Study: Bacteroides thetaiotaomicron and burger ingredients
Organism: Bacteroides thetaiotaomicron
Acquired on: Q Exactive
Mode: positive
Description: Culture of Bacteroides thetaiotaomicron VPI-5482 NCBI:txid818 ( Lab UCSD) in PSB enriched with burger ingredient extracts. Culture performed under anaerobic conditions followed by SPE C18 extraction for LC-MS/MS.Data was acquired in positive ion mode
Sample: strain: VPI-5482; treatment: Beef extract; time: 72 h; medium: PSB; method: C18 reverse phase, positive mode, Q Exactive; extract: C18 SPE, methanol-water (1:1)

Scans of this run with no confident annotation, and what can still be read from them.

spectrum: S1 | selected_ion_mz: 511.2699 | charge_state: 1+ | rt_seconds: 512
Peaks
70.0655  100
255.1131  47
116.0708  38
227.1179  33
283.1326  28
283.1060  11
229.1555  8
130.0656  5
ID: Small ions: 130.0656 C9H8N+, 116.0708 C5H10NO2+, 70.0655 C4H8N+. No formula scored well. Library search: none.

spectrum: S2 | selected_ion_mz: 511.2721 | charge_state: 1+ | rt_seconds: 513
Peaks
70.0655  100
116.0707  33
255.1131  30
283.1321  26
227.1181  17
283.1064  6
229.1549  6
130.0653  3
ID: Small ions: 116.0707 C5H10NO2+, 70.0655 C4H8N+. No formula scored well. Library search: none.

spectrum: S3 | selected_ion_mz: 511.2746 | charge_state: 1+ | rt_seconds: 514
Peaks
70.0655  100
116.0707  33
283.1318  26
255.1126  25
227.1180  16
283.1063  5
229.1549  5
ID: Small ions: 116.0707 C5H10NO2+, 70.0655 C4H8N+. No formula scored well. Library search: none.

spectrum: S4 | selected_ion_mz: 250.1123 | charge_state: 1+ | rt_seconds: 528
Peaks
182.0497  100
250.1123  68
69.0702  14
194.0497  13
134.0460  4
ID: [M+H]+ of C11H15N5S; best candidate, uncertain: N-(3-methylbut-2-enyl)-2-methylsulfanyl-7H-purin-6-amine, CSc1nc(NCC=C(C)C)c2[nH]cnc2n1.
Peaks: 250.1123: C11H16N5S+ precursor | 194.0497: C7H8N5S+ (loss of C4H8) | 182.0497: C6H8N5S+ (loss of C5H8) | 69.0702: C5H9+ (loss of C6H7N5S)
Possible structures for C11H15N5S [M+H]+ (probability): 0.62 N-(3-methylbut-2-enyl)-2-methylsulfanyl-7H-purin-6-amine, CSc1nc(NCC=C(C)C)c2[nH]cnc2n1 | 0.38 not listed

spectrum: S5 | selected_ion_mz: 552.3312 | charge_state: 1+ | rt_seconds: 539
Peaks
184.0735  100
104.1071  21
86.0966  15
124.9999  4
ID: Tentatively the lipid LPC 18:2;O2 (C26H50NO9P, [M+H]+).
Peaks: 184.0735: C5H15NO4P+ | 104.1071: C5H14NO+ | 86.0966: C5H12N+

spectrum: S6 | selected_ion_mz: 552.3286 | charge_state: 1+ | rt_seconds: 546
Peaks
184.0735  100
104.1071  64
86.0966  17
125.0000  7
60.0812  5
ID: Tentatively the lipid LPC 18:2;O2 (C26H50NO9P, [M+H]+).
Peaks: 184.0735: C5H15NO4P+ | 125.0000: C2H6O4P+ | 104.1071: C5H14NO+ | 86.0966: C5H12N+ | 60.0812: C3H10N+

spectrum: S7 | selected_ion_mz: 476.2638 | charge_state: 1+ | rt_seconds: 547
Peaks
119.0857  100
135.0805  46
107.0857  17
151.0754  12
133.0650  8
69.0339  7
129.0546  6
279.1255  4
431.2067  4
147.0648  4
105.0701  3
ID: Ion formula probably C26H38NO7+.
Peaks: 151.0754: C9H11O2+ | 135.0805: C9H11O+ | 133.0650: C9H9O+ | 129.0546: C6H9O3+ | 119.0857: C9H11+ | 107.0857: C8H11+ | 69.0339: C4H5O+

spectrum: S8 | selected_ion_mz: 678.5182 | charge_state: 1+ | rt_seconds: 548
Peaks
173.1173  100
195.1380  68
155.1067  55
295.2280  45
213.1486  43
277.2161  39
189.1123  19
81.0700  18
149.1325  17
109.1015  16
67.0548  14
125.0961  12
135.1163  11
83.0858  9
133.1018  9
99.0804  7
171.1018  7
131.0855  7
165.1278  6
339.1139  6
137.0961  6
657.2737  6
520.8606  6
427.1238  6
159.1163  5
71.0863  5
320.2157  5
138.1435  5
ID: C36H72NO10+; most likely C36H68O10 as [M+NH4]+. No structure assigned.
Peaks: 295.2280: C18H31O3+ | 277.2161: C18H29O2+ | 213.1486: C12H21O3+ | 195.1380: C12H19O2+ | 189.1123: C9H17O4+ | 173.1173: C9H17O3+ | 171.1018: C9H15O3+ | 165.1278: C11H17O+ | 159.1163: C12H15+ | 155.1067: C9H15O2+ | 149.1325: C11H17+ | 137.0961: C9H13O+ | 135.1163: C10H15+ | 133.1018: C10H13+ | 131.0855: C10H11+ | 125.0961: C8H13O+ | 109.1015: C8H13+ | 99.0804: C6H11O+ | 83.0858: C6H11+ | 81.0700: C6H9+ | 71.0863: C5H11+ | 67.0548: C5H7+

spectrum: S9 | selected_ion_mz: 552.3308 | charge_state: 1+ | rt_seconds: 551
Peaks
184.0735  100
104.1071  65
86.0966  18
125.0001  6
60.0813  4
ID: Tentatively the lipid LPC 18:2;O2 (C26H50NO9P, [M+H]+).
Peaks: 184.0735: C5H15NO4P+ | 125.0001: C2H6O4P+ | 104.1071: C5H14NO+ | 86.0966: C5H12N+ | 60.0813: C3H10N+

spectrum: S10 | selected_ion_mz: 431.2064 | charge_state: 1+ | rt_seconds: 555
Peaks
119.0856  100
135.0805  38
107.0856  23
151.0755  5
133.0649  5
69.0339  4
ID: Ion formula probably C24H31O7+.
Peaks: 151.0755: C9H11O2+ | 135.0805: C9H11O+ | 133.0649: C9H9O+ | 119.0856: C9H11+ | 107.0856: C8H11+ | 69.0339: C4H5O+

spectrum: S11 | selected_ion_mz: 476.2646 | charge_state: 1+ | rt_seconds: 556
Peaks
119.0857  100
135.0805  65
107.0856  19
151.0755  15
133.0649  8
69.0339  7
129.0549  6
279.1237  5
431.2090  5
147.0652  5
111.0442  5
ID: Ion formula probably C26H38NO7+.
Peaks: 431.2090: C24H31O7+ (loss of C2H7N) | 279.1237: C15H19O5+ (loss of C11H19NO2) | 151.0755: C9H11O2+ | 147.0652: C6H11O4+ | 135.0805: C9H11O+ | 133.0649: C9H9O+ | 129.0549: C6H9O3+ | 119.0857: C9H11+ | 111.0442: C6H7O2+ | 107.0856: C8H11+ | 69.0339: C4H5O+

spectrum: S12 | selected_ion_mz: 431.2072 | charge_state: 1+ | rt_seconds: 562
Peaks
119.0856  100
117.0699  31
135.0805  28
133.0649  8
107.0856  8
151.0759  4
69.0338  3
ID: Ion formula probably C24H31O7+.
Peaks: 135.0805: C9H11O+ | 133.0649: C9H9O+ | 119.0856: C9H11+ | 117.0699: C9H9+ | 107.0856: C8H11+

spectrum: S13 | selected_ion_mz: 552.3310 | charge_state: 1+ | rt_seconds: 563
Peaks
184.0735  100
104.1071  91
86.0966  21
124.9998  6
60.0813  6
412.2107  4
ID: Tentatively the lipid LPC 18:2;O2 (C26H50NO9P, [M+H]+).
Peaks: 184.0735: C5H15NO4P+ | 124.9998: C2H6O4P+ | 104.1071: C5H14NO+ | 86.0966: C5H12N+ | 60.0813: C3H10N+

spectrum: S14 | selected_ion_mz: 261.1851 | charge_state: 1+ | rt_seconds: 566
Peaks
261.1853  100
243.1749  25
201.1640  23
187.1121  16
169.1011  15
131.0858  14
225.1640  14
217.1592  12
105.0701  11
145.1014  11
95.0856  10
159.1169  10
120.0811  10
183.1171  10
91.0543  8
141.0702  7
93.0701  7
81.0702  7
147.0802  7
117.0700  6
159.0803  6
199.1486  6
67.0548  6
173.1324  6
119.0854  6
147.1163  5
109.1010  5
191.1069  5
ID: Precursor loses H2O to 243.1749, 2 H2O to 225.1640, C2H4O2 to 201.1640. Small ions: 173.1324 C13H17+, 159.1169 C12H15+, 147.1163 C11H15+, 145.1014 C11H13+, 131.0858 C10H11+, 119.0854 C9H11+, 117.0700 C9H9+, 109.1010 C8H13+, 105.0701 C8H9+, 95.0856 C7H11+, 93.0701 C7H9+, 91.0543 C7H7+, 81.0702 C6H9+, 67.0548 C5H7+. No formula scored well. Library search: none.

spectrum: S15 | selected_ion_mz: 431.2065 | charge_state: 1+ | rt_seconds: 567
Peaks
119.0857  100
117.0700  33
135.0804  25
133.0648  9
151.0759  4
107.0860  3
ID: Ion formula probably C24H31O7+.
Peaks: 135.0804: C9H11O+ | 133.0648: C9H9O+ | 119.0857: C9H11+ | 117.0700: C9H9+

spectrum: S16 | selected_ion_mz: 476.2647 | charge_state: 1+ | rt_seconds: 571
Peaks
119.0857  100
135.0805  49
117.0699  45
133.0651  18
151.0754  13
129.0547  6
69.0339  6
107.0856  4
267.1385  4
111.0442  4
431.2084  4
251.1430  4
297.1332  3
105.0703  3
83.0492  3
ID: Candidate ion formulas, none certain: C26H38NO7+ (score 0.81, explains 95%). Assuming C26H38NO7+: fragments: 151.0754 C9H11O2+, 135.0805 C9H11O+, 133.0651 C9H9O+, 129.0547 C6H9O3+, 119.0857 C9H11+, 117.0699 C9H9+, 69.0339 C4H5O+. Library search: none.

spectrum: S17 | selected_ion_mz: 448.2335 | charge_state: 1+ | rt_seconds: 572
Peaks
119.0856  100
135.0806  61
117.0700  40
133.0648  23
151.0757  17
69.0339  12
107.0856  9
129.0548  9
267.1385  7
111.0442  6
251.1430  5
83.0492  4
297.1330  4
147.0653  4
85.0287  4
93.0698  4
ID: C24H34NO7+; most likely C24H30O7 as [M+NH4]+. No structure assigned.
Peaks: 267.1385: C18H19O2+ (loss of C6H15NO5) | 251.1430: C18H19O+ (loss of C6H15NO6) | 151.0757: C9H11O2+ | 135.0806: C9H11O+ | 133.0648: C9H9O+ | 129.0548: C6H9O3+ | 119.0856: C9H11+ | 117.0700: C9H9+ | 111.0442: C6H7O2+ | 107.0856: C8H11+ | 83.0492: C5H7O+ | 69.0339: C4H5O+

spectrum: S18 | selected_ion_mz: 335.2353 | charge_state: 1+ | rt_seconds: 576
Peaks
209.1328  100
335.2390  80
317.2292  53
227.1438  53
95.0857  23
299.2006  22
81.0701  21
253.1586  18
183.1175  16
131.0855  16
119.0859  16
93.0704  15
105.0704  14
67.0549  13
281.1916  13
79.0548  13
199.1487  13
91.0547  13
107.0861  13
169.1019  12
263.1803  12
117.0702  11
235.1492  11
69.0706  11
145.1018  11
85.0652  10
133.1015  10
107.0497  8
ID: Ion formula probably C24H31O+. This ion alone may not settle the call.
Peaks: 335.2390: C24H31O+ precursor | 281.1916: C20H25O+ (loss of C4H6) | 263.1803: C20H23+ (loss of C4H8O) | 253.1586: C18H21O+ (loss of C6H10) | 235.1492: C18H19+ (loss of C6H12O) | 227.1438: C16H19O+ (loss of C8H12) | 209.1328: C16H17+ (loss of C8H14O) | 199.1487: C15H19+ (loss of C9H12O) | 183.1175: C14H15+ (loss of C10H16O) | 169.1019: C13H13+ (loss of C11H18O) | 145.1018: C11H13+ (loss of C13H18O) | 133.1015: C10H13+ | 131.0855: C10H11+ | 119.0859: C9H11+ | 117.0702: C9H9+ | 107.0861: C8H11+ | 107.0497: C7H7O+ | 105.0704: C8H9+ | 95.0857: C7H11+ | 93.0704: C7H9+ | 91.0547: C7H7+ | 85.0652: C5H9O+ | 81.0701: C6H9+ | 79.0548: C6H7+ | 69.0706: C5H9+ | 67.0549: C5H7+

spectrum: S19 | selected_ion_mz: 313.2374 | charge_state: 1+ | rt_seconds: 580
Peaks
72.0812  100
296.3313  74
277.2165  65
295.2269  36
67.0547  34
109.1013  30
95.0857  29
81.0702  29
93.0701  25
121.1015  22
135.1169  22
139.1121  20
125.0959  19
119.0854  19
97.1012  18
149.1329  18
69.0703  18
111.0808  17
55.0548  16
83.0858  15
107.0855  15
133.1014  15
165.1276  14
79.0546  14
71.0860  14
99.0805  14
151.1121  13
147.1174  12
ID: The ion is C18H33O4+.
Peaks: 295.2269: C18H31O3+ (loss of H2O) | 277.2165: C18H29O2+ (loss of 2 H2O) | 165.1276: C11H17O+ (loss of C7H16O3) | 151.1121: C10H15O+ (loss of C8H18O3) | 149.1329: C11H17+ (loss of C7H16O4) | 147.1174: C11H15+ (loss of C7H18O4) | 139.1121: C9H15O+ (loss of C9H18O3) | 135.1169: C10H15+ (loss of C8H18O4) | 133.1014: C10H13+ (loss of C8H20O4) | 125.0959: C8H13O+ (loss of C10H20O3) | 121.1015: C9H13+ (loss of C9H20O4) | 119.0854: C9H11+ (loss of C9H22O4) | 111.0808: C7H11O+ | 109.1013: C8H13+ | 107.0855: C8H11+ | 99.0805: C6H11O+ | 97.1012: C7H13+ | 95.0857: C7H11+ | 93.0701: C7H9+ | 83.0858: C6H11+ | 81.0702: C6H9+ | 79.0546: C6H7+ | 71.0860: C5H11+ | 69.0703: C5H9+ | 67.0547: C5H7+ | 55.0548: C4H7+
